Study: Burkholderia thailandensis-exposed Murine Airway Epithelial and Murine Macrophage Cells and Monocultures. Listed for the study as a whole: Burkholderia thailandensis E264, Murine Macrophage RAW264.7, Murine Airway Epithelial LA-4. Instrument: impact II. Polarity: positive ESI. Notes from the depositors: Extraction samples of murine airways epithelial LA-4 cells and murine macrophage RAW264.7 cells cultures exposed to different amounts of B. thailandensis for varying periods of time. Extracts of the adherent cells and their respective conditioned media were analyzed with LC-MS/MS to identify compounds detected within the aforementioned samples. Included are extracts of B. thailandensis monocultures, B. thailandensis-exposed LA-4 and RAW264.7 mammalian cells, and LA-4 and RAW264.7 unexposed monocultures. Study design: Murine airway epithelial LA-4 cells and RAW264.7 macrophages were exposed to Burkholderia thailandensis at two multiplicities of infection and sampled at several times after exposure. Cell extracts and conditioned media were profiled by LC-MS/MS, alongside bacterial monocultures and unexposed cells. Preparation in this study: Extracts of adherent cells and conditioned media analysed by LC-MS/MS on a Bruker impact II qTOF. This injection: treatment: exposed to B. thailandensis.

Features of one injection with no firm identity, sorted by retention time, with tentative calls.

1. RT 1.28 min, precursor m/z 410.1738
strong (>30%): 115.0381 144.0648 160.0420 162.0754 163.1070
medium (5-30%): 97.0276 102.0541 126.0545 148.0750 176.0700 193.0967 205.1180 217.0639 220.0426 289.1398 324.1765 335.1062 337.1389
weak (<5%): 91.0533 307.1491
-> Reads as magnesium adduct ion (MgC17H31O8Na+).

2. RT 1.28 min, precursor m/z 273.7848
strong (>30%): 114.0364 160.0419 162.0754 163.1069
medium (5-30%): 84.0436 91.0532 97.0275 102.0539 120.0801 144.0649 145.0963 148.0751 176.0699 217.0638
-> No confident formula. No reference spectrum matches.

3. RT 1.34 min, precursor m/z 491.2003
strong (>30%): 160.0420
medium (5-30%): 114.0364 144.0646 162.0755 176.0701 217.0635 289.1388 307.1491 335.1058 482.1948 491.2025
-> Fragments with one fitting formula: 162.0755 C6H12NO4+, 144.0646 C6H10NO3+. Formula candidates: C25H35N2O4S2+, score 0.09. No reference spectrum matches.

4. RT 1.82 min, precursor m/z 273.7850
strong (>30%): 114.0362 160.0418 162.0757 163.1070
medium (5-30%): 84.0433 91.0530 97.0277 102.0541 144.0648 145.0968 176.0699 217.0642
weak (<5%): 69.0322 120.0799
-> No confident formula. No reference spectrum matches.

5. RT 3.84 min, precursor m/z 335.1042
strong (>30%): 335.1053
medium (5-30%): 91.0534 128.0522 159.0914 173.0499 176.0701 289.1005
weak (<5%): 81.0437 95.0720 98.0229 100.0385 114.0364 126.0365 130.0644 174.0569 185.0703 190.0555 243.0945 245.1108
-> Ion formula C16H19N2O4S+; adduct and structure open. Class: Peptidomimetics.
Assigned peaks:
  81.0437 C4H5N2+
  91.0534 C7H7+
  98.0229 C4H4NO2+
  100.0385 C4H6NO2+
  114.0364 C5H8NS+
  126.0365 C6H8NS+
  128.0522 C6H10NS+
  130.0644 C9H8N+
  159.0914 C10H11N2+
  174.0569 C7H12NO2S+
  176.0701 C10H10NO2+
  185.0703 C11H9N2O+
  190.0555 C10H10N2S+•
  243.0945 C14H15N2S+ (C2H4O4 lost)
  335.1053 C16H19N2O4S+ (precursor)

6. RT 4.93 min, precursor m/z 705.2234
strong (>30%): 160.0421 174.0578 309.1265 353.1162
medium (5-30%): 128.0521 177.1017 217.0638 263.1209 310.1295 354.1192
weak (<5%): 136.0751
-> Tentative composition C32H41N4O10S2+. Class: Carboxylic acids and derivatives.
Assigned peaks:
  128.0521 C6H10NS+
  136.0751 C8H10NO+
  160.0421 C6H10NO2S+
  174.0578 C7H12NO2S+
  177.1017 C10H13N2O+
  217.0638 C16H9O+

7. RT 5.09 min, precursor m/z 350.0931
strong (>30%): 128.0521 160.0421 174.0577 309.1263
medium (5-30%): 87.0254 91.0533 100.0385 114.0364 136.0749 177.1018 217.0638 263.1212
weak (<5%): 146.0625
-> Fragments with one fitting formula: 136.0749 C8H10NO+, 100.0385 C4H6NO2+, 91.0533 C7H7+. No confident formula. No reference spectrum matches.

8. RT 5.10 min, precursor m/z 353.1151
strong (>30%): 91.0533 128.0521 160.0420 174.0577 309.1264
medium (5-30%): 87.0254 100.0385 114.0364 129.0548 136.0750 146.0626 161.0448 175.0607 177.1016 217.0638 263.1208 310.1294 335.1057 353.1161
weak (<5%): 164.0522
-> Ion formula C16H21N2O5S+; adduct and structure open. Class: Carboxylic acids and derivatives.
Assigned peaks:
  87.0254 C4H7S+
  91.0533 C7H7+
  100.0385 C4H6NO2+
  114.0364 C5H8NS+
  128.0521 C6H10NS+
  136.0750 C8H10NO+
  146.0626 C6H12NOS+
  160.0420 C6H10NO2S+
  164.0522 C9H10NS+
  174.0577 C7H12NO2S+
  177.1016 C10H13N2O+
  353.1161 C16H21N2O5S+ (precursor)

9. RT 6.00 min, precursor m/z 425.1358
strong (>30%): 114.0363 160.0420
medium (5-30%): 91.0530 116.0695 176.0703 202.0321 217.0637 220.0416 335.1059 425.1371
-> Tentatively Furbucillin, CC(C)CC(OC(=O)c1ccco1)C(=O)NC1C(=O)N2C1SC(C)(C)C2C(=O)O or a related isomer (C19H24N2O7S, [M+H]+). A better scan would help confirm this.
Assigned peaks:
  91.0530 C7H7+
  114.0363 C5H8NS+
  116.0695 C5H10NO2+
  160.0420 C6H10NO2S+
  176.0703 C10H10NO2+
  220.0416 C11H10NO2S+
  425.1371 C19H25N2O7S+ (precursor)
Ranked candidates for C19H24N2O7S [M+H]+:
  Furbucillin, CC(C)CC(OC(=O)c1ccco1)C(=O)NC1C(=O)N2C1SC(C)(C)C2C(=O)O: 0.64
  not listed: 0.36

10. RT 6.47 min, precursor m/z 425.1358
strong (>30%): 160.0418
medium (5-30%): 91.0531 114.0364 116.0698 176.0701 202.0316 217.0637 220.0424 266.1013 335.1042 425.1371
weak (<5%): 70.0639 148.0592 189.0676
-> Tentatively Furbucillin, CC(C)CC(OC(=O)c1ccco1)C(=O)NC1C(=O)N2C1SC(C)(C)C2C(=O)O or a related isomer (C19H24N2O7S, [M+H]+). A better scan would help confirm this.
Assigned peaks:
  70.0639 C4H8N+
  91.0531 C7H7+
  114.0364 C5H8NS+
  116.0698 C5H10NO2+
  148.0592 C5H10NO4+
  160.0418 C6H10NO2S+
  176.0701 C10H10NO2+
  189.0676 C7H13N2O2S+
  202.0316 C11H8NOS+
  266.1013 C13H16NO5+
  335.1042 C16H19N2O4S+ (C3H6O3 lost)
  425.1371 C19H25N2O7S+ (precursor)
Ranked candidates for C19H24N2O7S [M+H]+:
  Furbucillin, CC(C)CC(OC(=O)c1ccco1)C(=O)NC1C(=O)N2C1SC(C)(C)C2C(=O)O: 0.64
  not listed: 0.36

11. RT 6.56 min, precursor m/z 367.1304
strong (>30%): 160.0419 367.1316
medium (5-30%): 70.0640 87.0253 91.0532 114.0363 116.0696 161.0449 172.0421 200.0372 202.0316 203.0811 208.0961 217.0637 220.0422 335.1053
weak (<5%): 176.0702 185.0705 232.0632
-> Tentatively COC(=O)C(NC(=O)Cc1ccccc1)C1NC(C(=O)O)C(C)(C)S1 (C17H22N2O5S, [M+H]+). Class: Carboxylic acids and derivatives.
Assigned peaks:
  70.0640 C4H8N+
  87.0253 C4H7S+
  91.0532 C7H7+
  114.0363 C5H8NS+
  116.0696 C5H10NO2+
  160.0419 C6H10NO2S+
  172.0421 C7H10NO2S+
  176.0702 C10H10NO2+
  185.0705 C11H9N2O+
  200.0372 C8H10NO3S+
  202.0316 C11H8NOS+
  203.0811 C11H11N2O2+
  208.0961 C11H14NO3+
  220.0422 C11H10NO2S+
  232.0632 C9H14NO4S+
  367.1316 C17H23N2O5S+ (precursor)
Ranked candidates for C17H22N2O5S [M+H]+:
  COC(=O)C(NC(=O)Cc1ccccc1)C1NC(C(=O)O)C(C)(C)S1: 0.70
  not listed: 0.30

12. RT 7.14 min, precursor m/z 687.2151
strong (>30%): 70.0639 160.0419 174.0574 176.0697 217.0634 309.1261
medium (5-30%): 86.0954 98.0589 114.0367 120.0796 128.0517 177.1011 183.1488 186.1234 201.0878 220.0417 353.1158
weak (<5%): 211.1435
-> Tentative composition C32H39N4O9S2+.
Assigned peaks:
  70.0639 C4H8N+
  86.0954 C5H12N+
  98.0589 C5H8NO+
  114.0367 C5H8NS+
  120.0796 C8H10N+
  128.0517 C6H10NS+
  160.0419 C6H10NO2S+
  174.0574 C7H12NO2S+
  176.0697 C10H10NO2+
  177.1011 C10H13N2O+
  183.1488 C10H19N2O+
  186.1234 C8H16N3O2+
  211.1435 C11H19N2O2+
  220.0417 C11H10NO2S+
  309.1261 C23H17O+
  353.1158 C24H17O3+

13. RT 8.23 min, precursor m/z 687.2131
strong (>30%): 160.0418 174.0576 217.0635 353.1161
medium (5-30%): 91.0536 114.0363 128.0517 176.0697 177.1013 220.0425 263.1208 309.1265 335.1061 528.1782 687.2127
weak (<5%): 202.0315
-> Tentatively CC1(C)SC(C(NC(=O)Cc2ccccc2)C(=O)N2C(C(NC(=O)Cc3ccccc3)C(=O)O)SC(C)(C)C2C(=O)O)NC1C(=O)O or a related isomer (C32H38N4O9S2, [M+H]+).
Assigned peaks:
  91.0536 C7H7+
  114.0363 C5H8NS+
  128.0517 C6H10NS+
  160.0418 C6H10NO2S+
  174.0576 C7H12NO2S+
  176.0697 C10H10NO2+
  177.1013 C10H13N2O+
  202.0315 C11H8NOS+
  335.1061 C12H19N2O9+
  353.1161 C24H17O3+
  687.2127 C32H39N4O9S2+ (precursor)
Ranked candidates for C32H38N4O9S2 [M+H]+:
  CC1(C)SC(C(NC(=O)Cc2ccccc2)C(=O)N2C(C(NC(=O)Cc3ccccc3)C(=O)O)SC(C)(C)C2C(=O)O)NC1C(=O)O: 0.52
  not listed: 0.48

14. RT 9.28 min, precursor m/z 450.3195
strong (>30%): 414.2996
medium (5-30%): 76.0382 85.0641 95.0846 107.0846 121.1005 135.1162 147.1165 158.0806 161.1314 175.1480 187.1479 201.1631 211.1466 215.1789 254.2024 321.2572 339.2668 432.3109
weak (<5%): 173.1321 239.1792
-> Ion formula C26H44NO5+; adduct and structure open.

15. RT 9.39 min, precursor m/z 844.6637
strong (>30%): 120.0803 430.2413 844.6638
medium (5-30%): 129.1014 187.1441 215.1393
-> Fragments with one fitting formula: 129.1014 C6H13N2O+, 120.0803 C8H10N+. No confident formula. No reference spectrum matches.

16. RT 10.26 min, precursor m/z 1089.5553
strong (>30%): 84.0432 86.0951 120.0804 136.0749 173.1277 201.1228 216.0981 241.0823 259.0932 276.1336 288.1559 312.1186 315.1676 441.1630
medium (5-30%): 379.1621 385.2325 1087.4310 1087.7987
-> Fragments with one fitting formula: 173.1277 C8H17N2O2+, 136.0749 C8H10NO+, 120.0804 C8H10N+. No confident formula. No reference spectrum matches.

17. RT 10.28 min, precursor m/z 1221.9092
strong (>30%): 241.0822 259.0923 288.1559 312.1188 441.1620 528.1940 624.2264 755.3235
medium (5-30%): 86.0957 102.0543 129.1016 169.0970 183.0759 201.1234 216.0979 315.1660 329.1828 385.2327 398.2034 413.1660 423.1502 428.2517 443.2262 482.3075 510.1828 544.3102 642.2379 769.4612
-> Fragments with one fitting formula: 129.1016 C6H13N2O+, 102.0543 C4H8NO2+, 86.0957 C5H12N+. No confident formula. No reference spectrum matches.

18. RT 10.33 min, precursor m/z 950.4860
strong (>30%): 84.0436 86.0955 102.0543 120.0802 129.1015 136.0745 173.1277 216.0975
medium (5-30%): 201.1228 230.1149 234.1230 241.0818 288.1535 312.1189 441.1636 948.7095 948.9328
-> Fragments with one fitting formula: 173.1277 C8H17N2O2+, 136.0745 C8H10NO+, 129.1015 C6H13N2O+, 120.0802 C8H10N+, 102.0543 C4H8NO2+, 86.0955 C5H12N+, 84.0436 C4H6NO+. No confident formula. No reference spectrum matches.

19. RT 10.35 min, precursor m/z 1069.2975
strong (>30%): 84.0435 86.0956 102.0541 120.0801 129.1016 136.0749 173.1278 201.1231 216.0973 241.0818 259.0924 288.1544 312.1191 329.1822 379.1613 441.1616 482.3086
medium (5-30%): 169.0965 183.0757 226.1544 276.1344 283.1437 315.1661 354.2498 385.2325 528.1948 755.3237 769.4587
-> Fragments with one fitting formula: 173.1278 C8H17N2O2+, 169.0965 C8H13N2O2+, 136.0749 C8H10NO+, 129.1016 C6H13N2O+, 120.0801 C8H10N+, 102.0541 C4H8NO2+, 86.0956 C5H12N+, 84.0435 C4H6NO+. No confident formula. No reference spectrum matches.
